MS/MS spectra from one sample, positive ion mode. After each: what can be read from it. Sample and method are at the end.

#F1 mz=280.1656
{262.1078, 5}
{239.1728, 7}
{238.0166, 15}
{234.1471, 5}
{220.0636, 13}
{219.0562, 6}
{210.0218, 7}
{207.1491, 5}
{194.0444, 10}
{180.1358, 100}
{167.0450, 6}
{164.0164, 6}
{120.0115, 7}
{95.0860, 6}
By mass alone: 167.0450 C7H7N2O3+, 95.0860 C7H11+. RT = 547 s

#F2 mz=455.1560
{437.1457, 53} = C22H21N4O6+ (H2O lost)
{394.2953, 20}
{278.0770, 50} = C12H12N3O5+ (C10H11NO2 lost)
{247.1075, 57} = C13H15N2O3+
{243.1127, 71} = C14H15N2O2+
{239.1728, 100}
{229.0971, 46} = C13H13N2O2+
{219.1127, 26} = C12H15N2O2+
{201.1024, 34} = C12H13N2O+
{188.0704, 24} = C11H10NO2+
{146.0601, 79} = C9H8NO+
{125.0711, 37} = C6H9N2O+
{91.0547, 32} = C7H7+
{88.0398, 62} = C3H6NO2+
C22H23N4O7+; most likely C22H22N4O7 as [M+H]+. No structure assigned. Class: Carboxylic acids and derivatives. Estimated probability 0.78. RT = 548 s

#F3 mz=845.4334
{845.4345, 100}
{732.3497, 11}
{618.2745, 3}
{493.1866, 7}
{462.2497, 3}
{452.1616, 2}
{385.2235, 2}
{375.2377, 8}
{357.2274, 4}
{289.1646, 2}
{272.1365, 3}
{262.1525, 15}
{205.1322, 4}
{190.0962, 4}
No confident match or formula. RT = 548 s

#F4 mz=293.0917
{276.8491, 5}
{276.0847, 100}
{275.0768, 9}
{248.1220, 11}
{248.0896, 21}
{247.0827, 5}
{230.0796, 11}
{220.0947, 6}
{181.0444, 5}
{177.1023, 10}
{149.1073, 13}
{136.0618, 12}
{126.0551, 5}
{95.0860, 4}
By mass alone: 149.1073 C9H13N2+, 136.0618 C5H6N5+. RT = 549 s

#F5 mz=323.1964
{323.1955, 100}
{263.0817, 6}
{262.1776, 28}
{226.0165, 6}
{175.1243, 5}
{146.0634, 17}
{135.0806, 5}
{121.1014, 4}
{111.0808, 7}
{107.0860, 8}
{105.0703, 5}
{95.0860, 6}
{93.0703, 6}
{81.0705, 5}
By mass alone: 135.0806 C9H11O+, 121.1014 C9H13+, 111.0808 C7H11O+, 107.0860 C8H11+, 105.0703 C8H9+, 95.0860 C7H11+, 93.0703 C7H9+, 81.0705 C6H9+. RT = 549 s

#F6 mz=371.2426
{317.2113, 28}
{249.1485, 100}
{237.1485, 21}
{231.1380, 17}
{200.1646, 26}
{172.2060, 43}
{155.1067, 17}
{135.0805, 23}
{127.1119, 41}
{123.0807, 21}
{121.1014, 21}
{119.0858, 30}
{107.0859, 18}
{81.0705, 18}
Precursor loses 3 H2O to 317.2113. By mass alone: 172.2060 C11H26N+, 155.1067 C9H15O2+, 135.0805 C9H11O+, 127.1119 C8H15O+, 123.0807 C8H11O+, 121.1014 C9H13+, 119.0858 C9H11+, 107.0859 C8H11+. RT = 550 s

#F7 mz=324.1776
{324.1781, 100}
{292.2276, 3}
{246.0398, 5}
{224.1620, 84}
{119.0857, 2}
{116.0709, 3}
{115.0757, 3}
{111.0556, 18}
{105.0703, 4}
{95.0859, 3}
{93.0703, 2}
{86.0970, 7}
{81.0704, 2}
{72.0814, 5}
By mass alone: 111.0556 C5H7N2O+, 86.0970 C5H12N+. Ranked ion formulas (unconfirmed): C13H22N7O3+ (82% of fragment height). RT = 551 s

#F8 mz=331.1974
{289.1545, 13}
{273.1232, 40}
{271.1439, 29}
{255.1128, 16}
{229.1335, 23}
{227.1180, 11}
{162.0633, 8}
{161.0596, 8} = C10H9O2+ (C4H18N4O3 lost)
{160.1701, 14} = C9H22NO+ (C5H5N3O4 lost)
{148.0716, 10} = C4H10N3O3+ (C10H17NO2 lost)
{105.0660, 45} = C3H9N2O2+
{88.0590, 10}
{88.0398, 27} = C3H6NO2+
{87.0558, 100} = C3H7N2O+
Tentative composition C14H27N4O5+. The call may need more than this one scan. Estimated probability 0.55. RT = 551 s

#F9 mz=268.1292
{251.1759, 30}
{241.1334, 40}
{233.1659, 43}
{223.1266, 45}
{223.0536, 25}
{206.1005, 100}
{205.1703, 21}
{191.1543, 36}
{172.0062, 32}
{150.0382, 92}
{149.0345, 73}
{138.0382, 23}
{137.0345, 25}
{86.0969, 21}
Tentative composition C12H18N3O4+. This ion alone may not settle the call. Some main peaks are unassigned, so the spectrum may be mixed. RT = 553 s

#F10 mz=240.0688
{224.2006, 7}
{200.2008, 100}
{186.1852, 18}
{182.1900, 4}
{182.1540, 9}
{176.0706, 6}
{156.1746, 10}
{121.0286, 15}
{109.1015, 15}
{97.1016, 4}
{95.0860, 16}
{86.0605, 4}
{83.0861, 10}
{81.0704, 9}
Tentative composition C11H14NO3S+. This scan alone may not settle the call. Some main peaks are unassigned, so the spectrum may be mixed. RT = 553 s

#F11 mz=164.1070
{148.1201, 14}
{148.0754, 13} = C9H10NO+ (CH4 lost)
{138.0550, 100}
{125.0057, 11}
{122.1049, 8}
{120.0891, 8}
{120.0811, 62} = C8H10N+ (C2H4O lost)
{110.0604, 11} = C6H8NO+ (C4H6 lost)
{108.0892, 11}
{108.0447, 74} = C6H6NO+ (C4H8 lost)
{107.0770, 17}
{106.0735, 23}
{105.0702, 17} = C8H9+ (C2H5NO lost)
{80.0501, 14} = C5H6N+ (C5H8O lost)
C10H14NO+; most likely C10H13NO as [M+H]+. No structure assigned. Estimated probability 0.79. RT = 554 s

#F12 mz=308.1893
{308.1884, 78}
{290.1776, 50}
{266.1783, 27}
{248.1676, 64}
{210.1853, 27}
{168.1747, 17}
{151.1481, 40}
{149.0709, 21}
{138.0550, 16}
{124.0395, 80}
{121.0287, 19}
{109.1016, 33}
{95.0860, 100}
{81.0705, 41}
Precursor loses C2H2O to 266.1783, C2H4O2 to 248.1676. Ranked ion formulas (unconfirmed): C14H30NO4S+ (76% of fragment height). If right, neutral C14H29NO4S, [M+H]+. Assuming C14H30NO4S+: main product ions: 266.1783 C12H28NO3S+, 248.1676 C12H26NO2S+, 210.1853 C13H24NO+, 168.1747 C11H22N+, 151.1481 C11H19+, 138.0550 C7H8NO2+, 124.0395 C6H6NO2+, 121.0287 C7H5O2+, 109.1016 C8H13+, 95.0860 C7H11+, 81.0705 C6H9+. RT = 556 s

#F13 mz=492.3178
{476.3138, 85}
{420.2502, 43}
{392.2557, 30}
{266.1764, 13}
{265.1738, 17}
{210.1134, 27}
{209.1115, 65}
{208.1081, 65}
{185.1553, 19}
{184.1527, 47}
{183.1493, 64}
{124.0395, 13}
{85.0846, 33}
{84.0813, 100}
By mass alone: 124.0395 C6H6NO2+, 84.0813 C5H10N+. Often a marker: 84.0813 (lysine or pipecolate immonium); isomers are possible. RT = 558 s

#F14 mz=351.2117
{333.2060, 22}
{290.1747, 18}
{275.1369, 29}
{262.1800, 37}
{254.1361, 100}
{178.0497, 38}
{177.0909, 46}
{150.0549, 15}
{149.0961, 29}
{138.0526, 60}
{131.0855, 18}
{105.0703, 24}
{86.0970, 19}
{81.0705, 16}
By mass alone: 150.0549 C8H8NO2+, 149.0961 C10H13O+, 131.0855 C10H11+, 105.0703 C8H9+, 86.0970 C5H12N+. Often a marker: 86.0970 (leucine or isoleucine immonium); isomers are possible. RT = 559 s

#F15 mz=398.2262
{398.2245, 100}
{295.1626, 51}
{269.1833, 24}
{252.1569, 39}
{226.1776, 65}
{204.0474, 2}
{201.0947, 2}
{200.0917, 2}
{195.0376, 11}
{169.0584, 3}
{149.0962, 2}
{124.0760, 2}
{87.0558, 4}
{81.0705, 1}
Precursor loses C5H7NO3 to 269.1833. By mass alone: 87.0558 C3H7N2O+. RT = 562 s

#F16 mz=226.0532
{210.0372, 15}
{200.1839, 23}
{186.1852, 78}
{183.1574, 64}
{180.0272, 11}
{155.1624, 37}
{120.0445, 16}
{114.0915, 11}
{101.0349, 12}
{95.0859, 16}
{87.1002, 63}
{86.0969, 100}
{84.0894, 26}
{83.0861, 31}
Ion formula C10H12NO3S+; adduct and structure open. This scan alone may not settle the call. Some main peaks are unassigned, so the spectrum may be mixed. RT = 562 s

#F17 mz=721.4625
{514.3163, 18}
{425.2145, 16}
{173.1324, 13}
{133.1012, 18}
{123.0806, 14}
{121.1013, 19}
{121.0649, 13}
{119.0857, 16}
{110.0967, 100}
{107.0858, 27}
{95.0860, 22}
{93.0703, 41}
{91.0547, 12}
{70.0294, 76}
By mass alone: 173.1324 C13H17+, 133.1012 C10H13+, 123.0806 C8H11O+, 121.1013 C9H13+, 121.0649 C8H9O+, 119.0857 C9H11+, 110.0967 C7H12N+, 107.0858 C8H11+, 95.0860 C7H11+, 93.0703 C7H9+, 91.0547 C7H7+. RT = 563 s

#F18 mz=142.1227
{142.1227, 44} = precursor
{124.0477, 1}
{118.9678, 2}
{100.1125, 100} = C6H14N+ (C2H2O lost)
{96.0449, 1}
{86.0606, 2}
{83.0861, 70} = C6H11+ (C2H5NO lost)
{72.0451, 20} = C3H6NO+ (C5H10 lost)
C8H16NO+; most likely C8H15NO as [M+H]+. No structure assigned. Estimated probability 0.71. RT = 564 s

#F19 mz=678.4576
{646.4308, 79} = C37H60NO8+ (CH4O lost)
{228.1592, 75} = C12H22NO3+
{192.1381, 48} = C12H18NO+
{150.1276, 46} = C10H16N+
{133.1012, 49} = C10H13+
{127.0754, 46} = C7H11O2+
{123.0806, 44} = C8H11O+
{121.1013, 46} = C9H13+
{119.0857, 43} = C9H11+
{110.0603, 56} = C6H8NO+
{107.0858, 69} = C8H11+
{99.0808, 100} = C6H11O+
{95.0859, 54} = C7H11+
{93.0703, 77} = C7H9+
Tentative composition C38H64NO9+. Estimated probability 0.74. RT = 565 s

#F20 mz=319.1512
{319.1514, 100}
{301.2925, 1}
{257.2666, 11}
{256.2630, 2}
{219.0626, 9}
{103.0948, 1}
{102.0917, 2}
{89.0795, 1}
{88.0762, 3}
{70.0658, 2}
By mass alone: 102.0917 C5H12NO+, 88.0762 C4H10NO+. RT = 565 s

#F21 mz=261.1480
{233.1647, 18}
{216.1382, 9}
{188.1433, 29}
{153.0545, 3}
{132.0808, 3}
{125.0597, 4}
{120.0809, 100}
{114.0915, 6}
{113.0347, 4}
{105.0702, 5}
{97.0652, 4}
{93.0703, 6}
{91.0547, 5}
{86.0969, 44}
By mass alone: 114.0915 C6H12NO+, 105.0702 C8H9+, 93.0703 C7H9+, 86.0969 C5H12N+. Often a marker: 86.0969 (leucine or isoleucine immonium); isomers are possible. RT = 567 s

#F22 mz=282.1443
{282.1472, 2} = precursor
{265.1180, 11} = C13H17N2O4+ (NH3 lost)
{264.1414, 2}
{237.1228, 2}
{236.1394, 5} = C12H18N3O2+ (CH2O2 lost)
{221.1638, 3}
{219.1126, 96} = C12H15N2O2+ (CH5NO2 lost)
{181.0606, 25} = C8H9N2O3+ (C5H11NO lost)
{177.0657, 15} = C9H9N2O2+ (C4H11NO2 lost)
{163.0500, 100} = C8H7N2O2+ (C5H13NO2 lost)
{152.0341, 14} = C7H6NO3+ (C6H14N2O lost)
{151.0501, 10} = C7H7N2O2+ (C6H13NO2 lost)
{133.0396, 3}
{125.0961, 3}
C13H20N3O4+; most likely C13H19N3O4 as [M+H]+. No structure assigned. Class: Carboxylic acids and derivatives. Estimated probability 0.76. RT = 567 s

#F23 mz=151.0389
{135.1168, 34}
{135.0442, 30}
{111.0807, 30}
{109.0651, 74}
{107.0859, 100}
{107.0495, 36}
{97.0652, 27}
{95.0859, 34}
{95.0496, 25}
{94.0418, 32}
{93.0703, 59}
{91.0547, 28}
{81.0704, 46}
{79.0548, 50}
Tentative composition C8H7O3+. Some main peaks are unassigned, so the spectrum may be mixed. RT = 569 s

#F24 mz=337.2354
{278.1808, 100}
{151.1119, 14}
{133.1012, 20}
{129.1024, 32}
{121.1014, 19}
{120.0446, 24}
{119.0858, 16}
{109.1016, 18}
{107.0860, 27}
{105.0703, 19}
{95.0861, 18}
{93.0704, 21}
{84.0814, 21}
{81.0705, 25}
By mass alone: 133.1012 C10H13+, 129.1024 C6H13N2O+, 121.1014 C9H13+, 119.0858 C9H11+, 109.1016 C8H13+, 107.0860 C8H11+, 105.0703 C8H9+, 95.0861 C7H11+, 93.0704 C7H9+, 84.0814 C5H10N+. Often a marker: 84.0814 (lysine or pipecolate immonium); isomers are possible. RT = 570 s

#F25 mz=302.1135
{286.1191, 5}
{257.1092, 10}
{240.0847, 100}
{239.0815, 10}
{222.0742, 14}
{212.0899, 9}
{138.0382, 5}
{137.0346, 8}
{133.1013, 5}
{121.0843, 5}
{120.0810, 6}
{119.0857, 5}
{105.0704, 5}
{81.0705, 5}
By mass alone: 120.0810 C8H10N+, 119.0857 C9H11+. RT = 570 s

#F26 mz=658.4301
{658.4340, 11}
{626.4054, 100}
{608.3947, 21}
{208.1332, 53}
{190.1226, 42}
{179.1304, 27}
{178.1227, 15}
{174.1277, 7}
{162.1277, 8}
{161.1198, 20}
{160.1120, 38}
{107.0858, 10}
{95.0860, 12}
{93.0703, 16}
Precursor loses CH4O to 626.4054. By mass alone: 174.1277 C12H16N+, 162.1277 C11H16N+, 160.1120 C11H14N+, 107.0858 C8H11+, 95.0860 C7H11+, 93.0703 C7H9+. Ranked ion formulas (unconfirmed): C38H60NO8+ (97% of fragment height). RT = 570 s

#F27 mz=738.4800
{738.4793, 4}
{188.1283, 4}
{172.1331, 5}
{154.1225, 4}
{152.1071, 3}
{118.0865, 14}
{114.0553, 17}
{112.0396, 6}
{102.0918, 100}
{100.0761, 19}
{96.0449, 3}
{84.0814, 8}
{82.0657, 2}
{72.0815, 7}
By mass alone: 118.0865 C5H12NO2+, 114.0553 C5H8NO2+, 112.0396 C5H6NO2+, 102.0918 C5H12NO+, 100.0761 C5H10NO+, 84.0814 C5H10N+. Ranked ion formulas (unconfirmed): C40H68NO11+ (89% of fragment height). RT = 571 s

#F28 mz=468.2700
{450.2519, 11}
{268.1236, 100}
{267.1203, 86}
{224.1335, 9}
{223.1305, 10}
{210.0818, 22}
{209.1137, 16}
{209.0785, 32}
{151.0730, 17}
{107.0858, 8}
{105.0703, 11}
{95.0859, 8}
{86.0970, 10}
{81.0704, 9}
By mass alone: 107.0858 C8H11+, 105.0703 C8H9+, 95.0859 C7H11+, 86.0970 C5H12N+, 81.0704 C6H9+. RT = 574 s

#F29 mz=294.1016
{294.1015, 42} = precursor
{276.0911, 97} = C12H14N5OS+ (H2O lost)
{248.0963, 100} = C11H14N5S+ (CH2O2 lost)
{231.0697, 9} = C11H11N4S+ (CH5NO2 lost)
{219.0696, 3}
{200.0928, 4}
{196.0651, 47} = C7H10N5S+ (C5H6O2 lost)
{195.0572, 28} = C7H9N5S+•
{194.0493, 11} = C7H8N5S+ (C5H8O2 lost)
{179.0385, 6} = C7H7N4S+ (C5H9NO2 lost)
{164.0566, 7} = C6H6N5O+ (C6H10OS lost)
{149.0696, 6}
{148.0616, 6} = C6H6N5+ (C6H10O2S lost)
{99.0444, 8} = C5H7O2+ (C7H9N5S lost)
C12H16N5O2S+; most likely C12H15N5O2S as [M+H]+. No structure assigned. Estimated probability 0.75. RT = 576 s.
Candidates for C12H15N5O2S [M+H]+, with the chance of each: CSc1nc(NCC=C(C)C(=O)O)c2ncn(C)c2n1 (in silico) 15% | something else 85%

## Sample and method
Sample origin: Streptomyces scabies
MS platform: Q Exactive
Medium: MYM
Genotype: wild type
Extract: methanol
Study: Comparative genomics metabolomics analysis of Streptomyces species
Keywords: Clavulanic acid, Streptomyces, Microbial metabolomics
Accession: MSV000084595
